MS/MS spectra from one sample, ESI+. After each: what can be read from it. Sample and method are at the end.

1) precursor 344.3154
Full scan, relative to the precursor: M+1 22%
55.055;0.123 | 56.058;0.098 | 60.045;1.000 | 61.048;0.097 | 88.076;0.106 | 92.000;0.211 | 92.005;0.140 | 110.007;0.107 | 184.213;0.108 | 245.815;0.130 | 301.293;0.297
Tentative composition C20H42NO3+. This scan alone may not settle the call. RT 4.0 min. Energy setting: 53.
Peaks:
- 55.055 C4H7+
- 60.045 C2H6NO+
- 88.076 C4H10NO+

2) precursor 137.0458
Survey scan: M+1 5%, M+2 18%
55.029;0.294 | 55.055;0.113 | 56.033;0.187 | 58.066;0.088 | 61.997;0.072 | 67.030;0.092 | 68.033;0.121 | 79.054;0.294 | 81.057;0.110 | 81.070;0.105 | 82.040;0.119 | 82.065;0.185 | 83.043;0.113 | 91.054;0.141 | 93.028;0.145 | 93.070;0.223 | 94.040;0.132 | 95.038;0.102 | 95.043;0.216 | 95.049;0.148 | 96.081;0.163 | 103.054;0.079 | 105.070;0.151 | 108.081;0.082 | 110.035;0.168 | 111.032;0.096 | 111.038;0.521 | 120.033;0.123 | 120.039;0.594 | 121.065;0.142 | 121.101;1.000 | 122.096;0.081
The ion is C5H5N4O+. This scan alone may not settle the call. Much of the strong signal is not assigned to this ion. RT 4.4 min. Energy setting: 53.

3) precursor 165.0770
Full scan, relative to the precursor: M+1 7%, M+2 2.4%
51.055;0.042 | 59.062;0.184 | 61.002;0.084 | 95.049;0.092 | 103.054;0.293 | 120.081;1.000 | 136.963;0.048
The ion is C7H9N4O+. This scan alone may not settle the call. Much of the strong signal is not assigned to this ion. RT 4.1 min. Energy setting: 53.

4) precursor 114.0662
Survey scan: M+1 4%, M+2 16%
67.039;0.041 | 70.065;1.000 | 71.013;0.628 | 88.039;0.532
C4H8N3O+; most likely C4H7N3O as [M+H]+. No structure assigned. Much of the strong signal is not assigned to this ion. RT 4.1 min. Energy setting: 53.

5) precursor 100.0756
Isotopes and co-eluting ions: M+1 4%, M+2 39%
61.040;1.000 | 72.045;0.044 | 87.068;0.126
Tentative composition C5H10NO+. Possibly formed in the source. Much of the strong signal is not assigned to this ion. RT 4.5 min. Energy setting: 53.

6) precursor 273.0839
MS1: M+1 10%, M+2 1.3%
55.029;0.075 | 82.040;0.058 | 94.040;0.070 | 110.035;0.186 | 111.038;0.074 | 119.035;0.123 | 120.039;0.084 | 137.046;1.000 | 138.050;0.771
Tentative composition C10H9N8O2+. RT 4.5 min. Energy setting: 53.
Peaks:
- 55.029 C2H3N2+
- 82.040 C3H4N3+
- 94.040 C4H4N3+
- 110.035 C4H4N3O+
- 119.035 C5H3N4+
- 137.046 C5H5N4O+

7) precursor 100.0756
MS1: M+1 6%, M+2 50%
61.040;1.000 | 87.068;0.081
Tentative composition C5H10NO+. Much of the strong signal is not assigned to this ion. RT 4.1 min. Energy setting: 53.

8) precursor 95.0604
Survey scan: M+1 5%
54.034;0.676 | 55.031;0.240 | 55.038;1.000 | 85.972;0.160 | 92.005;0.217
The ion is C5H7N2+. Possibly formed in the source. Much of the strong signal is not assigned to this ion. RT 4.3 min. Energy setting: 53.

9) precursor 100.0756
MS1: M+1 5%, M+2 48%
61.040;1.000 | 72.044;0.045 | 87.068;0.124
The ion is C5H10NO+. This scan alone may not settle the call. Much of the strong signal is not assigned to this ion. RT 4.4 min. Energy setting: 53.

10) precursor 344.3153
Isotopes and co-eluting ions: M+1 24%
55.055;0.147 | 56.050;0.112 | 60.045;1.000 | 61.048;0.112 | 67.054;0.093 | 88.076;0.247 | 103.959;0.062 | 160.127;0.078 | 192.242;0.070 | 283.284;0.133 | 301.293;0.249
C20H42NO3+; most likely C20H41NO3 as [M+H]+. No structure assigned. RT 4.5 min. Energy setting: 53.
Peaks:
- 55.055 C4H7+
- 56.050 C3H6N+
- 60.045 C2H6NO+
- 67.054 C5H7+
- 88.076 C4H10NO+

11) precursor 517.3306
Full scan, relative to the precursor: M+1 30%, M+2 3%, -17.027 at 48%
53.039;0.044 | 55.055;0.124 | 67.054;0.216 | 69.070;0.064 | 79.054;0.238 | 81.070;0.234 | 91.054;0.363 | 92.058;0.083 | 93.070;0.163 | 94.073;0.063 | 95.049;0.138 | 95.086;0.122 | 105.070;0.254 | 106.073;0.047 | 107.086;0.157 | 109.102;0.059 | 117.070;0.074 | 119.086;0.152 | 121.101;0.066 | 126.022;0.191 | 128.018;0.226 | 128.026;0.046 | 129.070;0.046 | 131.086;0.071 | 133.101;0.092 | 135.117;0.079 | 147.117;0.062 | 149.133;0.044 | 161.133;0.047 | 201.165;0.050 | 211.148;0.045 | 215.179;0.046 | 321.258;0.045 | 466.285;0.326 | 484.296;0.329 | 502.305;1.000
Tentative composition C26H49N2O6S+. RT 4.2 min. Energy setting: 53.
Peaks:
- 53.039 C4H5+
- 55.055 C4H7+
- 67.054 C5H7+
- 69.070 C5H9+
- 79.054 C6H7+
- 81.070 C6H9+
- 91.054 C7H7+
- 93.070 C7H9+
- 95.049 C6H7O+
- 95.086 C7H11+
- 105.070 C8H9+
- 107.086 C8H11+
- 109.102 C8H13+
- 117.070 C9H9+
- 119.086 C9H11+
- 121.101 C9H13+
- 126.022 C2H8NO3S+
- 129.070 C10H9+
- 131.086 C10H11+
- 133.101 C10H13+
- 135.117 C10H15+
- 147.117 C11H15+
- 149.133 C11H17+
- 161.133 C12H17+
- 211.148 C16H19+
- 466.285 C25H42N2O4S+•

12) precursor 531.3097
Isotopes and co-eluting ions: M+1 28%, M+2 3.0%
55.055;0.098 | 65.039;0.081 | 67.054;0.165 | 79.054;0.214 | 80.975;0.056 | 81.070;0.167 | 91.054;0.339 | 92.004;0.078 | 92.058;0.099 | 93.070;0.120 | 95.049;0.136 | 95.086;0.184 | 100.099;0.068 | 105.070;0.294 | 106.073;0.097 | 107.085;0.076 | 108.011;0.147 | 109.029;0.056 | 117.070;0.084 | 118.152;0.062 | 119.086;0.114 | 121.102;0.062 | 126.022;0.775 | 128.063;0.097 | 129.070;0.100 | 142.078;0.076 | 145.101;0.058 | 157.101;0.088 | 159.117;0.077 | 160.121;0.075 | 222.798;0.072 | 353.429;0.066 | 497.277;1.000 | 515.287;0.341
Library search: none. Formula: undetermined. Fragments with one fitting formula: 159.117 C12H15+, 129.070 C10H9+, 119.086 C9H11+, 117.070 C9H9+, 107.085 C8H11+, 105.070 C8H9+, 95.086 C7H11+, 95.049 C6H7O+, 93.070 C7H9+, 91.054 C7H7+, 81.070 C6H9+, 79.054 C6H7+, 67.054 C5H7+, 65.039 C5H5+, 55.055 C4H7+. Commonly read as 91.054 (benzyl or tropylium), though other structures fit. RT 4.5 min. Energy setting: 53.

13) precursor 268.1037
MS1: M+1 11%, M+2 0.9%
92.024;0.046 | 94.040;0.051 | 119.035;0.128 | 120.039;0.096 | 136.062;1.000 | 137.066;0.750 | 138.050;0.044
Tentatively Adenosine, Nc1ncnc2c1ncn2C1OC(CO)C(O)C1O (C10H13N5O4, [M+H]+). Class: Purine nucleosides. RT 4.3 min. Energy setting: 53.
Peaks:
- 92.024 C4H2N3+
- 94.040 C4H4N3+
- 119.035 C5H3N4+
- 136.062 C5H6N5+
Possible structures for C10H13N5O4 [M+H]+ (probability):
- 0.62 Adenosine, Nc1ncnc2c1ncn2C1OC(CO)C(O)C1O
- 0.09 Nc1ncnc2c1ncn2C(CO)OC(C=O)CO
- 0.29 other

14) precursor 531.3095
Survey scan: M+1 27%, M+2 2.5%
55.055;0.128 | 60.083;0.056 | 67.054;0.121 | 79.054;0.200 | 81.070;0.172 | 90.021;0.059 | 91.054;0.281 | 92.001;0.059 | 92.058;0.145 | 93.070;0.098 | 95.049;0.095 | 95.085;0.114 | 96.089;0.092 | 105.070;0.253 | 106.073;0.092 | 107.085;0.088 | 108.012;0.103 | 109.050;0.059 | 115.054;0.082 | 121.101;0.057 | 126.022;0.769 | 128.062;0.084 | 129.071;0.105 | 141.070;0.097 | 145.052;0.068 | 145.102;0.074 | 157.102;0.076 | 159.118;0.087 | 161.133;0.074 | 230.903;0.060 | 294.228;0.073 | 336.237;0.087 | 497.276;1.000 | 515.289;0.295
Tentative composition C26H47N2O7S+. This ion alone may not settle the call. RT 4.2 min. Energy setting: 53.
Peaks:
- 55.055 C4H7+
- 67.054 C5H7+
- 79.054 C6H7+
- 81.070 C6H9+
- 91.054 C7H7+
- 93.070 C7H9+
- 95.049 C6H7O+
- 95.085 C7H11+
- 105.070 C8H9+
- 107.085 C8H11+
- 108.012 C2H6NO2S+
- 109.050 C3H9O4+
- 115.054 C9H7+
- 121.101 C9H13+
- 126.022 C2H8NO3S+
- 129.071 C10H9+
- 141.070 C11H9+
- 145.102 C11H13+
- 157.102 C12H13+
- 159.118 C12H15+
- 161.133 C12H17+
- 294.228 C14H32NO5+

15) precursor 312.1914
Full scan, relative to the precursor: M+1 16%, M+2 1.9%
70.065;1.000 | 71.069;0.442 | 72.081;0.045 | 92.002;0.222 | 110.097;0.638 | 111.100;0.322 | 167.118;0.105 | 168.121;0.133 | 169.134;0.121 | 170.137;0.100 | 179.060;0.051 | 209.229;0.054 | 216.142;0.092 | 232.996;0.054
Tentative composition C15H26N3O4+. RT 4.2 min. Energy setting: 53.
Peaks:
- 70.065 C4H8N+
- 72.081 C4H10N+
- 110.097 C7H12N+
- 167.118 C9H15N2O+
- 169.134 C9H17N2O+
Possible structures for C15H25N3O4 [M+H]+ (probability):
- 0.07 Pro-Pro-Val, CC(C)C(NC(=O)C1CCCN1C(=O)C1CCCN1)C(=O)O
- 0.03 Val-pro-pro, CC(C)C(N)C(=O)N1CCCC1C(=O)N1CCCC1C(=O)O
- 0.90 other

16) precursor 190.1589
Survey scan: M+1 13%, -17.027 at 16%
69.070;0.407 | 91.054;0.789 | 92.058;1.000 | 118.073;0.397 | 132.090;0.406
The ion is C13H20N+. Much of the strong signal is not assigned to this ion. RT 4.1 min. Energy setting: 53.

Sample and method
Sample origin: Mus musculus
Acquired on: Thermo Q Exactive Orbitrap
Time: 4 h after injection
Material: duodenum intestinal content
Treatment: intracerebroventricular leptin
Dose: 3 µg per mouse
Sample metadata: sample source: Intestinal content; treatment group: Leptin
Title: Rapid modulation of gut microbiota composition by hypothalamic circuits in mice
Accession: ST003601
